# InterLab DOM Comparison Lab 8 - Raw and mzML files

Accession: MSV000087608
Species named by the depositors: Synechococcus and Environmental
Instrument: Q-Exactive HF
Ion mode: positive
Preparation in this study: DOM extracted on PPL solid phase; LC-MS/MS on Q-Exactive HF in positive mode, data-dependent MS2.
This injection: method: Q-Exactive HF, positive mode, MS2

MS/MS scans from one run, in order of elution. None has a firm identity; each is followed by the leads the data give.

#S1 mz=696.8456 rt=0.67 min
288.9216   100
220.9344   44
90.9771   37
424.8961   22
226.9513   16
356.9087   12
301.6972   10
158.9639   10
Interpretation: Reads as inorganic or metal-containing ion. Estimated probability 0.80.

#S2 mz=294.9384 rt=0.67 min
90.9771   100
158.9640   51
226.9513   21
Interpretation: Reads as inorganic or metal-containing ion. Estimated probability 0.80.

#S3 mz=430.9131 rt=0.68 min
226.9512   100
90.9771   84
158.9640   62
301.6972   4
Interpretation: Reads as inorganic or metal-containing ion. Estimated probability 0.80.

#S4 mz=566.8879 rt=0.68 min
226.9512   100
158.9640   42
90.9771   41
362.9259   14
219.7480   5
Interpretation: Reads as inorganic or metal-containing ion. Estimated probability 0.80.

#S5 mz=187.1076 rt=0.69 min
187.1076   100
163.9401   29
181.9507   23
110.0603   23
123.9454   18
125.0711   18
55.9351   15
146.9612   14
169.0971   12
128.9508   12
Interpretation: Tentative composition C8H15N2O3+. This spectrum alone may not be enough to confirm it.

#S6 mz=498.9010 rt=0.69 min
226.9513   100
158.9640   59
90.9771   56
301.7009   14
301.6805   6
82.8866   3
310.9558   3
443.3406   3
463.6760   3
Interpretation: Reads as salt cluster ion (C7H3O10F6Na6+). Estimated probability 0.96.

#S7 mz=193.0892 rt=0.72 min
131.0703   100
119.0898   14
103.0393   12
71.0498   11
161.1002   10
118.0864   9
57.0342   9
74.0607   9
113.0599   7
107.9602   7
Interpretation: Tentative composition C8H17O3S+. Estimated probability 0.84.
Possible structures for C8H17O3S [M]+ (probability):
  14% COC(=O)CC(O)CC[S+](C)C (in silico)
  86% none of these
Peaks:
  57.0342: C3H5O+
  71.0498: C4H7O+
  103.0393: C4H7O3+ loss of C4H10S
  113.0599: C6H9O2+ loss of C2H8OS
  119.0898: C6H15S+ loss of C2H2O3
  131.0703: C6H11O3+ loss of C2H6S

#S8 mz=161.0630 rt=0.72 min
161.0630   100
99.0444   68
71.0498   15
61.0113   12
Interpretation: Tentative composition C7H13O2S+. Estimated probability 0.84.
Possible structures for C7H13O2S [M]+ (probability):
  10% [(E)-4-methoxy-4-oxobut-2-enyl]-dimethylsulfanium, COC(=O)C=CC[S+](C)C
  5% C=C(C[S+](C)C)C(=O)OC (in silico)
  4% CC(=O)C(=O)CC[S+](C)C (in silico)
  81% none of these
Peaks:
  61.0113: C2H5S+
  71.0498: C4H7O+ loss of C3H6OS
  99.0444: C5H7O2+ loss of C2H6S
  161.0630: C7H13O2S+ precursor

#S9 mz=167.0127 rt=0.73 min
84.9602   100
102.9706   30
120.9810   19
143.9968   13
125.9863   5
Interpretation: Reads as inorganic or metal-containing ion. Estimated probability 0.80.

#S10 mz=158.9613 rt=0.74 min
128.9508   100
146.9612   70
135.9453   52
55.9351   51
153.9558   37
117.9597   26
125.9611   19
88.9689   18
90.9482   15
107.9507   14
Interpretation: Reads as inorganic or metal-containing ion. Estimated probability 0.80.

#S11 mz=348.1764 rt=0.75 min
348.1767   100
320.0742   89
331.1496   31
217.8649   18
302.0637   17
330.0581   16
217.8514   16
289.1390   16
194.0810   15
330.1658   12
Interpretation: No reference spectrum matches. No confident formula. Neutral losses: NH3 to 331.1496, H2O to 330.1658.

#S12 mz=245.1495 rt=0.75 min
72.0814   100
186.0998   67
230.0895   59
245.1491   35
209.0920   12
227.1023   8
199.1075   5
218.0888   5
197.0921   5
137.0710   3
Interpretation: Tentative composition C11H21N2O4+. This ion alone may not settle the call. Estimated probability 0.73.
Peaks:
  72.0814: C4H10N+
  197.0921: C9H13N2O3+ loss of C2H8O
  199.1075: C9H15N2O3+ loss of C2H6O
  245.1491: C11H21N2O4+ precursor

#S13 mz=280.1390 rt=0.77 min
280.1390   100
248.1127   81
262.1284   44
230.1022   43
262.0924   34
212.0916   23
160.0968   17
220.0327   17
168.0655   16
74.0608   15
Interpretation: Ion C11H22NO7+, likely [M+H]+ of C11H21NO7; structure open. A better scan would help confirm this. Estimated probability 0.81.
Peaks:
  74.0608: C3H8NO+
  160.0968: C7H14NO3+
  168.0655: C8H10NO3+
  212.0916: C10H14NO4+ loss of CH8O3
  230.1022: C10H16NO5+ loss of CH6O2
  248.1127: C10H18NO6+ loss of CH4O
  262.1284: C11H20NO6+ loss of H2O
  280.1390: C11H22NO7+ precursor

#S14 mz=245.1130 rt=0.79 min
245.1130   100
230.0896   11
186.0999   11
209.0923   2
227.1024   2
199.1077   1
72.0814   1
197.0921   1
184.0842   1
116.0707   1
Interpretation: [M+H]+ of C10H16N2O5, probably Palythine, COC1=C(NCC(=O)O)CC(O)(CO)CC1=N. Class: Carboxylic acids and derivatives. Estimated probability 0.78.
Possible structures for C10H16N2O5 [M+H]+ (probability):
  78% Palythine, COC1=C(NCC(=O)O)CC(O)(CO)CC1=N
  22% none of these
Peaks:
  72.0814: C4H10N+
  116.0707: C5H10NO2+
  197.0921: C9H13N2O3+ loss of CH4O2
  199.1077: C9H15N2O3+ loss of CH2O2
  209.0923: C10H13N2O3+ loss of 2 H2O
  227.1024: C10H15N2O4+ loss of H2O
  230.0896: C9H14N2O5+•
  245.1130: C10H17N2O5+ precursor

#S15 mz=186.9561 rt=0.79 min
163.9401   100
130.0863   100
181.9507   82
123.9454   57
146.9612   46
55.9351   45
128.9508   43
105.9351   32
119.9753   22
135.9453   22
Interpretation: Reads as inorganic or metal-containing ion. Estimated probability 0.80.

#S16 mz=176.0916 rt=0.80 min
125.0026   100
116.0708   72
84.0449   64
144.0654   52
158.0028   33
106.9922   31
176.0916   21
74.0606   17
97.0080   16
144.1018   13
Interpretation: Ion C7H14NO4+, likely [M+H]+ of C7H13NO4; structure open. Class: Carboxylic acids and derivatives. Estimated probability 0.94.
Possible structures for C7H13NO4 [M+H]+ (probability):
  43% dimethyl 2-aminopentanedioate, COC(=O)CCC(N)C(=O)OC
  4% Poly(gamma-ethyl L-glutamate), CCOC(=O)CCC(N)C(=O)O
  53% none of these
Peaks:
  74.0606: C3H8NO+
  84.0449: C4H6NO+ loss of C3H8O3
  116.0708: C5H10NO2+ loss of C2H4O2
  144.0654: C6H10NO3+ loss of CH4O
  176.0916: C7H14NO4+ precursor

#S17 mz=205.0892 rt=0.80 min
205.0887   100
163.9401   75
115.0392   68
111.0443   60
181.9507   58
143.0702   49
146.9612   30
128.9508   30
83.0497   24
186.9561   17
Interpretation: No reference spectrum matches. No confident formula. Low-mass fragments fit 143.0702 C7H11O3+, 115.0392 C5H7O3+, 83.0497 C5H7O+.

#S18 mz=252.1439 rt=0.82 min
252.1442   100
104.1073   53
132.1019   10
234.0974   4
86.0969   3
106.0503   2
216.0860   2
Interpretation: Ion C10H22NO6+, likely [M]+ of C10H22NO6; structure open. Estimated probability 0.76.
Possible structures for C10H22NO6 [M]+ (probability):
  20% C[N+](C)(C)CCOC(=O)C(O)C(O)C(O)CO (in silico)
  80% none of these
Peaks:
  86.0969: C5H12N+
  104.1073: C5H14NO+
  106.0503: C3H8NO3+
  132.1019: C6H14NO2+
  252.1442: C10H22NO6+ precursor

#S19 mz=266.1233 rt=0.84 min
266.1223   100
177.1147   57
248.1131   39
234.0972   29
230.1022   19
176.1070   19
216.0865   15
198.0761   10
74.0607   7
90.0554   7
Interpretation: Ion C10H20NO7+, likely [M+H]+ of C10H19NO7; structure open. Estimated probability 0.81.
Peaks:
  74.0607: C3H8NO+
  90.0554: C3H8NO2+
  198.0761: C9H12NO4+ loss of CH8O3
  216.0865: C9H14NO5+ loss of CH6O2
  230.1022: C10H16NO5+ loss of 2 H2O
  234.0972: C9H16NO6+ loss of CH4O
  248.1131: C10H18NO6+ loss of H2O
  266.1223: C10H20NO7+ precursor

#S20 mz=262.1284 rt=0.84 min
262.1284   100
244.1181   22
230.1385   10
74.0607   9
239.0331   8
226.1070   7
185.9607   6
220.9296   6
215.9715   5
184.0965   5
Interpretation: [M+H]+ of C11H19NO6; probably Mycosporine serinol, COC1=C(NC(CO)CO)CC(O)(CO)CC1=O or a near isomer. Estimated probability 0.71.
Possible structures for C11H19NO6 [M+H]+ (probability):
  16% Mycosporine serinol, COC1=C(NC(CO)CO)CC(O)(CO)CC1=O
  84% none of these
Peaks:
  74.0607: C3H8NO+
  184.0965: C9H14NO3+ loss of C2H6O3
  226.1070: C11H16NO4+ loss of 2 H2O
  244.1181: C11H18NO5+ loss of H2O
  262.1284: C11H20NO6+ precursor

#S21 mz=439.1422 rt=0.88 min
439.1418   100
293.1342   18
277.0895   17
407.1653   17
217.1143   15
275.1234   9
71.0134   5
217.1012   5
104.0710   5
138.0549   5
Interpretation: Ion formula C15H28NaO13+; adduct and structure open. This ion alone may not settle the call.

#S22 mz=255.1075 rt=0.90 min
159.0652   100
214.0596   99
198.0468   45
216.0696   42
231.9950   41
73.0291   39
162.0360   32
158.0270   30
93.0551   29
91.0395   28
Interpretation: Ion C9H19O8+, likely [M+H]+ of C9H18O8; structure open.

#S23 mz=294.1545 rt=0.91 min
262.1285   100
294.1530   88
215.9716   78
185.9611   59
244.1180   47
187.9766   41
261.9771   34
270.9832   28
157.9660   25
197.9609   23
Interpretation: Ion C12H24NO7+, likely [M+H]+ of C12H23NO7; structure open.

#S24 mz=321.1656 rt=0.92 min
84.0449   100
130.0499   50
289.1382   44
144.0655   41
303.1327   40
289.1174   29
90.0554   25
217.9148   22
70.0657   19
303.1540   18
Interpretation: Ion C13H25N2O7+, likely [M+H]+ of C13H24N2O7; structure open. A better scan would help confirm this. Estimated probability 0.89.
Peaks:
  70.0657: C4H8N+
  84.0449: C4H6NO+
  90.0554: C3H8NO2+
  130.0499: C5H8NO3+
  144.0655: C6H10NO3+
  303.1327: C13H21NO7+•

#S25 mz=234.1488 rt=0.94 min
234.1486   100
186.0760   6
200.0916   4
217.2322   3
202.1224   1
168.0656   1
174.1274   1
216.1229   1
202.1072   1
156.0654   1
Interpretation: Tentative composition C14H20NO2+.

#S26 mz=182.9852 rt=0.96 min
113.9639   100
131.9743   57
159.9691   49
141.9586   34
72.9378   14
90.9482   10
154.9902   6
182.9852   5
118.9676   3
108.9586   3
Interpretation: Reads as inorganic or metal-containing ion. Estimated probability 0.80.

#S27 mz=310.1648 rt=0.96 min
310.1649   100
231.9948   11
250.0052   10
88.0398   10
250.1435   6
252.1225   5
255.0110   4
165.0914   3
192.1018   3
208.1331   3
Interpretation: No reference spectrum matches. No confident formula. Neutral losses: C2H4O2 to 250.1435. Low-mass fragments fit 165.0914 C10H13O2+, 88.0398 C3H6NO2+.

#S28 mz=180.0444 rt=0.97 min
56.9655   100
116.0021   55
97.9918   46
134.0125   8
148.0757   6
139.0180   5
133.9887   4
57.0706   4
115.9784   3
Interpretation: Reads as calcium adduct ion (CaC6H10N3O+). Estimated probability 0.77.

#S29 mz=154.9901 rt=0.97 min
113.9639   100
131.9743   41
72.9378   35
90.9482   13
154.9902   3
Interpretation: Reads as inorganic or metal-containing ion. Estimated probability 0.80.

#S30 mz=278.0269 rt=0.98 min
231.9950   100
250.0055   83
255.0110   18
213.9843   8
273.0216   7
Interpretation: Reads as metal adduct ion. Estimated probability 0.59.

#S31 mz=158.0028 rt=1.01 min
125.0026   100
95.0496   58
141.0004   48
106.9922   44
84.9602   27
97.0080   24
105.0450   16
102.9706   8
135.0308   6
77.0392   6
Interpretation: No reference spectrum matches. No confident formula. Low-mass fragments fit 77.0392 C6H5+.

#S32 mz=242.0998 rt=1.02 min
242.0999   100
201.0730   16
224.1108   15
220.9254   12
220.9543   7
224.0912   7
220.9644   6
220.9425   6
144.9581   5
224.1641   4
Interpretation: Ion formula C9H17NNaO5+; adduct and structure open. This ion alone may not settle the call.

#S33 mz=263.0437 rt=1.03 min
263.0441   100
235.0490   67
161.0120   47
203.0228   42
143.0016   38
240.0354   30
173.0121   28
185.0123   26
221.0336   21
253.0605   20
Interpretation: Reads as metal adduct ion. Estimated probability 0.86.

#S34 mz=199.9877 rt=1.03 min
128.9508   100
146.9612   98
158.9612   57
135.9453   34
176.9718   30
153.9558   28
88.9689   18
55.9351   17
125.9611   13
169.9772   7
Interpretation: Reads as inorganic or metal-containing ion. Estimated probability 0.80.
